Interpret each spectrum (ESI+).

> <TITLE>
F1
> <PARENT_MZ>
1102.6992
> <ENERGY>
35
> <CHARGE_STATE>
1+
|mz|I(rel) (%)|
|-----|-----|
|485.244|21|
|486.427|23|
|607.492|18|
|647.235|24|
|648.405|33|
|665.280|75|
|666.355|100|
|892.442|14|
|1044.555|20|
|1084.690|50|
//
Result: Precursor loses H2O to 1084.690. [M+H]+ of C60H92N8O11; a weak lead is Aureobasidin A, CCC(C)C1NC(=O)C2CCCN2C(=O)C(Cc2ccccc2)N(C)C(=O)C(Cc2ccccc2)NC(=O)C(C(C)C)N(C)C(=O)C(C(C)CC)OC(=O)C(C(C)(C)O)N(C)C(=O)C(CC(C)C)NC(=O)C(C(C)C)N(C)C1=O or something close to it. The selected precursor is its M+1 isotope peak. Retention time: 1495 s.

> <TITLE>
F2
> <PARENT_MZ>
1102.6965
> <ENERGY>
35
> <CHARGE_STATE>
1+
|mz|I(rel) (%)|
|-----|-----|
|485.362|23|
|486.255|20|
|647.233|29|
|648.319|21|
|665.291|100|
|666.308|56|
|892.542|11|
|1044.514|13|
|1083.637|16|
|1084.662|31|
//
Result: [M+H]+ of C60H92N8O11; a weak lead is Aureobasidin A, CCC(C)C1NC(=O)C2CCCN2C(=O)C(Cc2ccccc2)N(C)C(=O)C(Cc2ccccc2)NC(=O)C(C(C)C)N(C)C(=O)C(C(C)CC)OC(=O)C(C(C)(C)O)N(C)C(=O)C(CC(C)C)NC(=O)C(C(C)C)N(C)C1=O or something close to it. The selected precursor is its M+1 isotope peak. Retention time: 1494 s.

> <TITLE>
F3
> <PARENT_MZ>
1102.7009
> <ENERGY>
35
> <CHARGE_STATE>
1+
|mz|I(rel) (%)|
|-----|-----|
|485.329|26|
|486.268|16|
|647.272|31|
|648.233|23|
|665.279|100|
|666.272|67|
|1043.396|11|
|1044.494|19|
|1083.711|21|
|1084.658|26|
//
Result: [M+H]+ of C60H92N8O11; a weak lead is Aureobasidin A, CCC(C)C1NC(=O)C2CCCN2C(=O)C(Cc2ccccc2)N(C)C(=O)C(Cc2ccccc2)NC(=O)C(C(C)C)N(C)C(=O)C(C(C)CC)OC(=O)C(C(C)(C)O)N(C)C(=O)C(CC(C)C)NC(=O)C(C(C)C)N(C)C1=O or something close to it. The selected precursor is its M+1 isotope peak. Retention time: 1490 s.

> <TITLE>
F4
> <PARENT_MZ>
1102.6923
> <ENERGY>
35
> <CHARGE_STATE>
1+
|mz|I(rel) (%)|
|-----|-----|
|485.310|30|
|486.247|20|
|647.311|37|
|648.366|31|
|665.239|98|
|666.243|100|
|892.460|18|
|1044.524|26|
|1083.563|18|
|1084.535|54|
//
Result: [M+H]+ of C60H92N8O11; a weak lead is Aureobasidin A, CCC(C)C1NC(=O)C2CCCN2C(=O)C(Cc2ccccc2)N(C)C(=O)C(Cc2ccccc2)NC(=O)C(C(C)C)N(C)C(=O)C(C(C)CC)OC(=O)C(C(C)(C)O)N(C)C(=O)C(CC(C)C)NC(=O)C(C(C)C)N(C)C1=O or something close to it. The selected precursor is its M+1 isotope peak. Retention time: 1488 s.

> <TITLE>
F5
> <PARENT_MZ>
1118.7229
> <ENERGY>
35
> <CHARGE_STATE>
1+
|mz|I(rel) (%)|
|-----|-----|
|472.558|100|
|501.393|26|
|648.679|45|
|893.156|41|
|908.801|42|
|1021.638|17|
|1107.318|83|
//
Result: Tentative composition C60H96N9O11+. Another ion of the same compound would help confirm this. Much of the strong signal is not assigned to this ion. Retention time: 1495 s.

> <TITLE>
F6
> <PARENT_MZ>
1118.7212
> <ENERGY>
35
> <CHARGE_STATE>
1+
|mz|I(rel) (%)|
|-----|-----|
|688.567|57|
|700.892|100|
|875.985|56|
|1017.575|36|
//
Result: Tentative composition C60H96N9O11+. Another ion of the same compound would help confirm this. Much of the strong signal is not assigned to this ion. Retention time: 1490 s.

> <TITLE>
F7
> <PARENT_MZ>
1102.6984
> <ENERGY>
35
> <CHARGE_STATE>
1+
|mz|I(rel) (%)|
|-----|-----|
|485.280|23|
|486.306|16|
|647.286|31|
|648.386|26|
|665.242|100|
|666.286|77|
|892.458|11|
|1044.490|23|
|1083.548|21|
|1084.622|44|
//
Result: [M+H]+ of C60H92N8O11; a weak lead is Aureobasidin A, CCC(C)C1NC(=O)C2CCCN2C(=O)C(Cc2ccccc2)N(C)C(=O)C(Cc2ccccc2)NC(=O)C(C(C)C)N(C)C(=O)C(C(C)CC)OC(=O)C(C(C)(C)O)N(C)C(=O)C(CC(C)C)NC(=O)C(C(C)C)N(C)C1=O or something close to it. The selected precursor is its M+1 isotope peak. Retention time: 1497 s.

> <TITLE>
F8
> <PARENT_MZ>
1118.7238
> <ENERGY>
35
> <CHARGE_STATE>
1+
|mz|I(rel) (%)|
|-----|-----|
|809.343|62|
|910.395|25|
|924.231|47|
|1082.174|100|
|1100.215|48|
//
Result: Tentative composition C60H96N9O11+. Another ion of the same compound would help confirm this. Much of the strong signal is not assigned to this ion. Retention time: 1497 s.

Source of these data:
Species named by the depositors: Brassica oleracea var. capitata
MS platform: LTQ-FT (Thermo Fisher Scientific)
Run details: tissue: leaf; cultivar: YR Tenkuu; organism: Brassica oleracea var. capitata
Study: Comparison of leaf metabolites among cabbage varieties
